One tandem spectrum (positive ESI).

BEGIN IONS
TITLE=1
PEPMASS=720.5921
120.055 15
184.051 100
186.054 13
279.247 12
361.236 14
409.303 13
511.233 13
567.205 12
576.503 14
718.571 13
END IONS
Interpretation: Ion formula probably C40H83NO7P+. This scan alone may not settle the call. Eluted at 5.2 min.

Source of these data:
Mass spectrometer: maXis
Study design: Cross-sectional and some longitudinal sputum samples from adult patients were profiled by untargeted LC-MS/MS to relate sputum metabolome to disease severity and microbiome. Samples were extracted with ethyl acetate/methanol and with ethanol.
Method: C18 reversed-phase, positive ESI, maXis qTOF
Run type: blank
Project: Cross Sectional CF Sputum Samples
